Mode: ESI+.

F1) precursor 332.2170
86.0958:374[C5H12N+] 164.0699:130[C9H10NO2+] 173.1276:510[C8H17N2O2+] 179.0856:91[C14H11+] 201.1236:999[C9H17N2O3+] 259.1194:215 284.1284:93 291.1477:477 313.2673:97 332.2167:237[C15H30N3O5+ (precursor)]
Annotation?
C15H30N3O5+; most likely C15H29N3O5 as [M+H]+. No structure assigned. A better scan would help confirm this. Retention time: 160 s.

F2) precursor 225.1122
119.0844:363[C9H11+] 121.1019:355 133.0981:137 137.0954:282[C9H13O+ (C3H4O3 lost)] 161.0954:339[C11H13O+ (CH2O2 + H2O lost)] 165.0917:440 167.0687:164 179.1068:999[C11H15O2+ (CH2O2 lost)] 191.1058:146 207.1007:107[C12H15O3+ (H2O lost)]
Best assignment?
Composition C12H17O4+; not identified further. A better scan would help confirm this. Retention time: 157 s.

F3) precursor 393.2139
120.0793:323 175.0852:162[C10H11N2O+] 217.0982:165 234.1245:999[C14H18O3+•] 262.1177:975[C13H16N3O3+] 263.1210:168 279.1653:214[C10H23N4O5+] 359.1625:139 376.1915:157 393.2124:528[C19H29N4O5+ (precursor)]
Which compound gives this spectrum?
C19H29N4O5+; most likely C19H28N4O5 as [M+H]+. No structure assigned. Retention time: 169 s.
Candidates for C19H28N4O5 [M+H]+, with the chance of each: Asn-Phe-Leu, CC(C)CC(NC(=O)C(Cc1ccccc1)NC(=O)C(N)CC(N)=O)C(=O)O: 19%; Asn-Phe-Ile, CCC(C)C(NC(=O)C(Cc1ccccc1)NC(=O)C(N)CC(N)=O)C(=O)O: 3%; not listed: 78%

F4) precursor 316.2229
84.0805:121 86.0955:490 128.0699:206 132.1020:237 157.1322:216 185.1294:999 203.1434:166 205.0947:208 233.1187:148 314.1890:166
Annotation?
Tentative composition C15H30N3O4+. A better scan would help confirm this. Retention time: 154 s.

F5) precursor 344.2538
86.0953:372[C5H12N+] 87.0985:101 185.1665:388 187.1465:120 213.1595:999[C11H21N2O2+] 214.1621:113 245.1833:138 263.1676:89 342.2341:143 344.2505:451[C17H34N3O4+ (precursor)]
Annotation?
C17H34N3O4+; most likely C17H33N3O4 as [M+H]+. No structure assigned. A better scan would help confirm this. Retention time: 166 s.
Candidates for C17H33N3O4 [M+H]+, with the chance of each: Ile-Val-Ile, CCC(C)C(N)C(=O)NC(C(=O)NC(C(=O)O)C(C)CC)C(C)C: 15%; Leu-Val-Ile, CCC(C)C(NC(=O)C(NC(=O)C(N)CC(C)C)C(C)C)C(=O)O: 6%; Leu-Val-Leu, CC(C)CC(N)C(=O)NC(C(=O)NC(CC(C)C)C(=O)O)C(C)C: 4%; Val-Ile-Ile, CCC(C)C(NC(=O)C(NC(=O)C(N)C(C)C)C(C)CC)C(=O)O: 4%; Ile-Val-Leu, CCC(C)C(N)C(=O)NC(C(=O)NC(CC(C)C)C(=O)O)C(C)C: 4%; not listed: 67%

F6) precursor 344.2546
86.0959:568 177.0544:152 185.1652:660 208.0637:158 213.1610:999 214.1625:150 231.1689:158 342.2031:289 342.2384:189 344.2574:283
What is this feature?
Composition C17H34N3O4+; not identified further. A better scan would help confirm this. Retention time: 165 s.

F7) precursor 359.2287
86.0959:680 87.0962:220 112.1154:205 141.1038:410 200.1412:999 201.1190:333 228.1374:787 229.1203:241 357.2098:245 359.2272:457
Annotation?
Tentative composition C16H31N4O5+. Retention time: 153 s.

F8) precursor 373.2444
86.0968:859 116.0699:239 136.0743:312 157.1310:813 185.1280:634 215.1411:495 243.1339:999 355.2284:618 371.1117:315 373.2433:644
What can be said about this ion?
Tentative composition C17H33N4O5+. Retention time: 160 s.

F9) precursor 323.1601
116.0699:119[C5H10NO2+] 124.0745:353[C7H10NO+] 132.0393:92 136.0768:527 164.0701:841[C9H10NO2+] 177.0553:108 182.0806:999[C9H12NO3+] 183.0863:103 321.1206:117 321.1684:103
Which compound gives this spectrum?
C16H23N2O5+; most likely C16H22N2O5 as [M+H]+. No structure assigned. Retention time: 164 s.

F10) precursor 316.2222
86.0963:696[C5H12N+] 132.1021:164[C6H14NO2+] 155.1197:85 157.1341:954 172.1032:125 185.1280:999[C9H17N2O2+] 186.1293:245 245.1850:182[C12H25N2O3+ (C3H5NO lost)] 246.1992:87 314.2050:506
What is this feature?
Tentative composition C15H30N3O4+. A better scan would help confirm this. Retention time: 159 s.
Candidates for C15H29N3O4 [M+H]+, with the chance of each: Leu-Ala-Leu, CC(C)CC(N)C(=O)NC(C)C(=O)NC(CC(C)C)C(=O)O: 11%; Ala-Ile-Ile, CCC(C)C(NC(=O)C(NC(=O)C(C)N)C(C)CC)C(=O)O: 3%; Ile-Ala-Ile, CCC(C)C(N)C(=O)NC(C)C(=O)NC(C(=O)O)C(C)CC: 3%; not listed: 83%

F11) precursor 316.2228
86.0959:999[C5H12N+] 128.0739:99 157.1337:672[C8H17N2O+] 159.1123:97[C7H15N2O2+] 185.1281:594[C9H17N2O2+] 188.0696:120 205.0945:165 314.1456:145 314.1900:192 316.2270:101
Which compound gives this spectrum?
C15H30N3O4+; most likely C15H29N3O4 as [M+H]+. No structure assigned. Retention time: 153 s.
Candidates for C15H29N3O4 [M+H]+, with the chance of each: Leu-Ala-Leu, CC(C)CC(N)C(=O)NC(C)C(=O)NC(CC(C)C)C(=O)O: 20%; Ala-Ile-Ile, CCC(C)C(NC(=O)C(NC(=O)C(C)N)C(C)CC)C(=O)O: 7%; Ile-Ala-Ile, CCC(C)C(N)C(=O)NC(C)C(=O)NC(C(=O)O)C(C)CC: 6%; Ala-Ile-Leu, CCC(C)C(NC(=O)C(C)N)C(=O)NC(CC(C)C)C(=O)O: 4%; Ala-Leu-Ile, CCC(C)C(NC(=O)C(CC(C)C)NC(=O)C(C)N)C(=O)O: 4%; not listed: 59%

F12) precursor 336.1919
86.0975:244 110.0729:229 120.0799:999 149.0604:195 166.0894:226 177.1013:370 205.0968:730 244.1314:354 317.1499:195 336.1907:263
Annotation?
Tentative composition C17H26N3O4+. Retention time: 173 s.

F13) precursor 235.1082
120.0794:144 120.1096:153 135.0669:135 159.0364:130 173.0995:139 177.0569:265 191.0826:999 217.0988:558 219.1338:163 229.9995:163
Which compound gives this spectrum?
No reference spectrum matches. Formula: undetermined. Retention time: 166 s.

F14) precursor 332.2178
86.0959:446[C5H12N+] 123.0424:109[C5H5N3O+•] 149.0601:247[C9H9O2+] 150.0558:147 173.1301:999 174.1303:244 201.1226:926[C9H17N2O3+] 244.0983:111 291.1441:138 332.2188:304[C15H30N3O5+ (precursor)]
Which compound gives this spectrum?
Tentative composition C15H30N3O5+. Class: Carboxylic acids and derivatives. Retention time: 158 s.
Candidates for C15H29N3O5 [M+H]+, with the chance of each: Ser-Leu-Leu, CC(C)CC(NC(=O)C(CC(C)C)NC(=O)C(N)CO)C(=O)O: 14%; Ser-Ile-Ile, CCC(C)C(NC(=O)C(NC(=O)C(N)CO)C(C)CC)C(=O)O: 11%; Ser-Ile-Leu, CCC(C)C(NC(=O)C(N)CO)C(=O)NC(CC(C)C)C(=O)O: 9%; Ser-Leu-Ile, CCC(C)C(NC(=O)C(CC(C)C)NC(=O)C(N)CO)C(=O)O: 7%; Thr-Val-Leu, CC(C)CC(NC(=O)C(NC(=O)C(N)C(C)O)C(C)C)C(=O)O: 5%; not listed: 54%

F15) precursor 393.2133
120.0803:914[C8H10N+] 130.0663:348 172.0729:169 175.0837:216 217.0993:256 234.1248:999[C14H18O3+•] 262.1159:472 263.1224:145 391.2107:181 393.2133:465[C19H29N4O5+ (precursor)]
Identity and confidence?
C19H29N4O5+; most likely C19H28N4O5 as [M+H]+. No structure assigned. Retention time: 167 s.
Candidates for C19H28N4O5 [M+H]+, with the chance of each: Asn-Phe-Leu, CC(C)CC(NC(=O)C(Cc1ccccc1)NC(=O)C(N)CC(N)=O)C(=O)O: 19%; Asn-Phe-Ile, CCC(C)C(NC(=O)C(Cc1ccccc1)NC(=O)C(N)CC(N)=O)C(=O)O: 3%; not listed: 78%

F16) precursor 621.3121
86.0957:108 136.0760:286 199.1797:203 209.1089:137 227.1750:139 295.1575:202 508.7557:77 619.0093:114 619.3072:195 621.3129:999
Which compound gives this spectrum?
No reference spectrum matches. Formula: undetermined. Small ions: 86.0957 C5H12N+. Retention time: 175 s.

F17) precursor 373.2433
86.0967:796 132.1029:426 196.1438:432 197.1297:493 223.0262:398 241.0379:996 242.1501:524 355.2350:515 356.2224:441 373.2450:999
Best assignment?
Tentative composition C17H33N4O5+. A better scan would help confirm this. Retention time: 153 s.

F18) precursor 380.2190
86.0949:244 120.0446:120[C7H6NO+] 142.1243:147 166.0865:104[C9H12NO2+] 187.1072:124[C8H15N2O3+] 187.1431:999[C9H19N2O2+] 188.1476:125 215.1406:810[C13H17N3+•] 378.2052:117 380.2167:215[C19H30N3O5+ (precursor)]
Identity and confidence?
C19H30N3O5+; most likely C19H29N3O5 as [M+H]+. No structure assigned. A better scan would help confirm this. Retention time: 163 s.

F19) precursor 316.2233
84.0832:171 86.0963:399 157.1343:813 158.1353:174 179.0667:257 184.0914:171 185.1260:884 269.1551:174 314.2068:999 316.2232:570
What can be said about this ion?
Composition C15H30N3O4+; not identified further. A better scan would help confirm this. Retention time: 159 s.

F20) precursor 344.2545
86.0961:276[C5H12N+] 185.1644:409[C10H21N2O+] 213.1591:999[C11H21N2O2+] 214.1614:110 231.1702:98[C11H23N2O3+] 243.1485:65 245.1884:113[C15H23N3+•] 287.1566:69 342.2058:134 344.2585:261
What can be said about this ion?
C17H34N3O4+; most likely C17H33N3O4 as [M+H]+. No structure assigned. A better scan would help confirm this. Retention time: 167 s.
Candidates for C17H33N3O4 [M+H]+, with the chance of each: Ile-Val-Ile, CCC(C)C(N)C(=O)NC(C(=O)NC(C(=O)O)C(C)CC)C(C)C: 15%; Leu-Val-Ile, CCC(C)C(NC(=O)C(NC(=O)C(N)CC(C)C)C(C)C)C(=O)O: 6%; Leu-Val-Leu, CC(C)CC(N)C(=O)NC(C(=O)NC(CC(C)C)C(=O)O)C(C)C: 4%; Val-Ile-Ile, CCC(C)C(NC(=O)C(NC(=O)C(N)C(C)C)C(C)CC)C(=O)O: 4%; Ile-Val-Leu, CCC(C)C(N)C(=O)NC(C(=O)NC(CC(C)C)C(=O)O)C(C)C: 4%; not listed: 67%

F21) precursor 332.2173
86.0954:456[C5H12N+] 110.0703:81[C5H8N3+] 128.1083:77 173.1289:999[C8H17N2O2+] 174.1306:115 201.1233:495[C9H17N2O3+] 202.1263:131 330.1736:141 330.1992:89 332.2139:112[C15H30N3O5+ (precursor)]
Which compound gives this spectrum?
C15H30N3O5+; most likely C15H29N3O5 as [M+H]+. No structure assigned. A better scan would help confirm this. Retention time: 157 s.

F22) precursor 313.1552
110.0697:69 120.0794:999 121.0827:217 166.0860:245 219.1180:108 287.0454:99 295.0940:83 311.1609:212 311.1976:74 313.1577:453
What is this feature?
Composition C18H21N2O3+; not identified further. Retention time: 165 s.

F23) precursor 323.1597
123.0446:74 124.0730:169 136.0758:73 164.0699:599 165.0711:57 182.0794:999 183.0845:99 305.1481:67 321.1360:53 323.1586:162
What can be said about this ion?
Tentative composition C16H23N2O5+. A better scan would help confirm this. Retention time: 163 s.

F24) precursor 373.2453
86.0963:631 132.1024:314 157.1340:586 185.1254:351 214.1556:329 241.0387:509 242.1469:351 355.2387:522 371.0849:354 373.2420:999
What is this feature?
Tentative composition C17H33N4O5+. A better scan would help confirm this. Retention time: 154 s.

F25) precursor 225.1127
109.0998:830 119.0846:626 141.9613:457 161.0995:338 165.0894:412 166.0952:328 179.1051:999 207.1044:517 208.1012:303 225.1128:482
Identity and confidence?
Composition C12H17O4+; not identified further. A better scan would help confirm this. Retention time: 160 s.

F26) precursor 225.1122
119.0849:584[C9H11+] 121.0610:146 133.1001:153[C10H13+ (C2H4O4 lost)] 137.0961:254[C9H13O+ (C3H4O3 lost)] 153.0217:81 161.0965:245[C11H13O+ (CH2O2 + H2O lost)] 165.0914:417[C10H13O2+ (C2H4O2 lost)] 179.1079:999 189.0868:71 207.1007:253[C12H15O3+ (H2O lost)]
What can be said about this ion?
Composition C12H17O4+; not identified further. A better scan would help confirm this. Retention time: 155 s.

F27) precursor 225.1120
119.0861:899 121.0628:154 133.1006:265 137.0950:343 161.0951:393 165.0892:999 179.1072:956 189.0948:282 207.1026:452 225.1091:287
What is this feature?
Composition C12H17O4+; not identified further. A better scan would help confirm this. Retention time: 156 s.

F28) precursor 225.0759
119.0458:76 147.0430:64[C9H7O2+ (C2H6O3 lost)] 149.0244:49 157.0448:40 175.0378:157[C10H7O3+ (CH6O2 lost)] 192.0434:92 196.1356:48 207.0645:999[C11H11O4+ (H2O lost)] 208.0688:145 225.0798:50
Identity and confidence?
Composition C11H13O5+; not identified further. A better scan would help confirm this. Retention time: 168 s.

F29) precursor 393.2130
120.0804:503[C8H10N+] 130.0647:276[C9H8N+] 201.1260:388[C14H17O+] 229.1198:252[C13H15N3O+•] 234.1237:999[C12H16N3O2+] 235.1257:324 262.1183:885[C13H16N3O3+] 263.1233:184 391.1955:183 393.2112:587[C19H29N4O5+ (precursor)]
Which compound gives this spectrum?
C19H29N4O5+; most likely C19H28N4O5 as [M+H]+. No structure assigned. Retention time: 170 s.
Candidates for C19H28N4O5 [M+H]+, with the chance of each: Asn-Phe-Leu, CC(C)CC(NC(=O)C(Cc1ccccc1)NC(=O)C(N)CC(N)=O)C(=O)O: 19%; Asn-Phe-Ile, CCC(C)C(NC(=O)C(Cc1ccccc1)NC(=O)C(N)CC(N)=O)C(=O)O: 3%; not listed: 78%

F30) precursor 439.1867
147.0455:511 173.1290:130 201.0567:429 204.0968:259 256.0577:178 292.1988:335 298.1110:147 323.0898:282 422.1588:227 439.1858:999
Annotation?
Tentative composition C24H27N2O6+. A better scan would help confirm this. Retention time: 169 s.

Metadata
Sample origin: Mus musculus
MS platform: maXis
Study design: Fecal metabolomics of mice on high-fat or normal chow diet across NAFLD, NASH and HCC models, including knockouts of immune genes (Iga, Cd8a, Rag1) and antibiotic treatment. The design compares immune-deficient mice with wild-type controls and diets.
Sample: treatment: normal chow diet; health: TGFbRflox/flox; strain: FVB; material: feces; extract: ethanol-water (9:1); method: reverse phase C18, ESI positive, maXis Impact HD; time: 2-3 months; antibiotics: none
Data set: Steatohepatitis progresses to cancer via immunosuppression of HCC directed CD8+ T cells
